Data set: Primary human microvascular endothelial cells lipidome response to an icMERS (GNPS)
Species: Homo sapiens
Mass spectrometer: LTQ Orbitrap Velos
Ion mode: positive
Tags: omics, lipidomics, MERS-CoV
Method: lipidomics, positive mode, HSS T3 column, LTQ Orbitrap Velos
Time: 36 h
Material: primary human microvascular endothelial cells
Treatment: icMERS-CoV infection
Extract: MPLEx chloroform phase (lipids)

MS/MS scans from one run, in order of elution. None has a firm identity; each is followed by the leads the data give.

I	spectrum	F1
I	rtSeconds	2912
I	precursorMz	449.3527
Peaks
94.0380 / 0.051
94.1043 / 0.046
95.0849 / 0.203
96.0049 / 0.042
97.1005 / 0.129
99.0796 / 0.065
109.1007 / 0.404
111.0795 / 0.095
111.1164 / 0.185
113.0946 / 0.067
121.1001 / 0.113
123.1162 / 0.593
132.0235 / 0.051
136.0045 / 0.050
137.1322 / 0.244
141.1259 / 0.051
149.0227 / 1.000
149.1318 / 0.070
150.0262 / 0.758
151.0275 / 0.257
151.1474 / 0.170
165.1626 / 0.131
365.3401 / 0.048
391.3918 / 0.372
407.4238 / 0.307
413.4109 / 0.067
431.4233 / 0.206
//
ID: Fragments with one fitting formula: 165.1626 C12H21+, 151.1474 C11H19+, 149.1318 C11H17+, 137.1322 C10H17+, 123.1162 C9H15+, 121.1001 C9H13+, 111.1164 C8H15+, 109.1007 C8H13+, 97.1005 C7H13+, 95.0849 C7H11+.

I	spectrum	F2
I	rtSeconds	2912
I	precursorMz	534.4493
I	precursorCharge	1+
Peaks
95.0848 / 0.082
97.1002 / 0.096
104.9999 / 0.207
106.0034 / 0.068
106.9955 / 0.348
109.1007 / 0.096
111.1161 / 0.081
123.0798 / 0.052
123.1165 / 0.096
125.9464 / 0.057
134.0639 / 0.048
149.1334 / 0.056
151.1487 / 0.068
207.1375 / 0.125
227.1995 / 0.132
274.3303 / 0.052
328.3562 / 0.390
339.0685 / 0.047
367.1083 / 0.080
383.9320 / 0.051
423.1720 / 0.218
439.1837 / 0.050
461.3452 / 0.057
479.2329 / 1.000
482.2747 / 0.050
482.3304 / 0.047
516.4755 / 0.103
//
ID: Fragments with one fitting formula: 123.1165 C9H15+, 123.0798 C8H11O+, 111.1161 C8H15+, 109.1007 C8H13+, 97.1002 C7H13+, 95.0848 C7H11+.

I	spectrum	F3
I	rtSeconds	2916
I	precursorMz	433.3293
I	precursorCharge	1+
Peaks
95.0849 / 0.062 "C7H11+"
97.1006 / 0.045 "C7H13+"
98.9834 / 0.042
109.1006 / 0.098 "C8H13+"
111.0796 / 0.023
111.1166 / 0.059 "C8H15+"
121.1005 / 0.043 "C9H13+"
123.1166 / 0.135 "C9H15+"
125.1316 / 0.025
135.1164 / 0.037
137.1320 / 0.060 "C10H17+"
139.1114 / 0.029
149.0228 / 1.000 "C8H5O3+"
149.0589 / 0.070 "C9H9O2+"
149.1338 / 0.024
151.1474 / 0.037
163.1475 / 0.034
165.1621 / 0.021
167.0328 / 0.022
167.1429 / 0.021
177.1643 / 0.020
191.1782 / 0.024
375.3541 / 0.021
402.3344 / 0.034
415.3899 / 0.057
//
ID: C27H45O4+; most likely C27H44O4 as [M+H]+. No structure assigned.

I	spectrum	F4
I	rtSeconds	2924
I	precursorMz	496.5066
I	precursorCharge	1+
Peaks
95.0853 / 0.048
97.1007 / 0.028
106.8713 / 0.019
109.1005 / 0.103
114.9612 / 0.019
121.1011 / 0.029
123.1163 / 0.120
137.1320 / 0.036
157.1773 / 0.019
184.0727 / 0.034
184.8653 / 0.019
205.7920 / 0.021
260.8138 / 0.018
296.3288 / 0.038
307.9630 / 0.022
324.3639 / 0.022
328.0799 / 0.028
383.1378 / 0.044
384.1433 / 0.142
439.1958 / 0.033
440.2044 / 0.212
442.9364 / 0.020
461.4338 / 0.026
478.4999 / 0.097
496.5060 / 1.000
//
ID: Fragments with one fitting formula: 137.1320 C10H17+, 123.1163 C9H15+, 121.1011 C9H13+, 109.1005 C8H13+, 97.1007 C7H13+, 95.0853 C7H11+.

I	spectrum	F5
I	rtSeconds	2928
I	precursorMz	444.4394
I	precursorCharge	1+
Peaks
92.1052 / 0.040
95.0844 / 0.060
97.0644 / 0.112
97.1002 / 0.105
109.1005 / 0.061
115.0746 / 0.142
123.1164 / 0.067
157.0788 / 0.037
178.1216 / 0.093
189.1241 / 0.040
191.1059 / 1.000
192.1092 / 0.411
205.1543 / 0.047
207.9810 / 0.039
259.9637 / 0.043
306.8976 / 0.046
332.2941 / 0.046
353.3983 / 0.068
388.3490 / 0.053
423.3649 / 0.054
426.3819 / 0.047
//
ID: Ion formula probably C27H58NO3+. A better scan would help confirm this.

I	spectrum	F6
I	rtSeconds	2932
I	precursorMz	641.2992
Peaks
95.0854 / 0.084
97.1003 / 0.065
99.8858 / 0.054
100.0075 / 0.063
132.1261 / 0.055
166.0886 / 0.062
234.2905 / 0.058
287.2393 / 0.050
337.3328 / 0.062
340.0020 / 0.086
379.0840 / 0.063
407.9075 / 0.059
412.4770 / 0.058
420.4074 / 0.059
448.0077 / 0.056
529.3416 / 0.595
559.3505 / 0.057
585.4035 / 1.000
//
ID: Fragments with one fitting formula: 97.1003 C7H13+, 95.0854 C7H11+.

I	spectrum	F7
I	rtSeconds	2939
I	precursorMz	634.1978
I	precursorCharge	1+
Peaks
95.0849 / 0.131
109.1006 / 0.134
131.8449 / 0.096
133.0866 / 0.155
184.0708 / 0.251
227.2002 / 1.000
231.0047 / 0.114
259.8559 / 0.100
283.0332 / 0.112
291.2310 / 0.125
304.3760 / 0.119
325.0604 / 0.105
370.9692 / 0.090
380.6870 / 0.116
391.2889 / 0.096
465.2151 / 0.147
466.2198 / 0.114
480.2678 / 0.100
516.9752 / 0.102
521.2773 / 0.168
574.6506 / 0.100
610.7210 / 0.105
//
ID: Fragments with one fitting formula: 109.1006 C8H13+, 95.0849 C7H11+.

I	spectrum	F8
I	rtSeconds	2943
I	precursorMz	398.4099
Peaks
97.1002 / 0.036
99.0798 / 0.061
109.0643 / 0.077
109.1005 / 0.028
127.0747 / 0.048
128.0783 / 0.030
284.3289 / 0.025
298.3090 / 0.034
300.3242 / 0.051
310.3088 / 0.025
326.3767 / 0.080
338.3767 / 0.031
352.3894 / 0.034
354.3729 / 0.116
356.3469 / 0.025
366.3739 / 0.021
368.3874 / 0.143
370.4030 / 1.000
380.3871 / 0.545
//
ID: Fragments with one fitting formula: 109.0643 C7H9O+, 99.0798 C6H11O+.
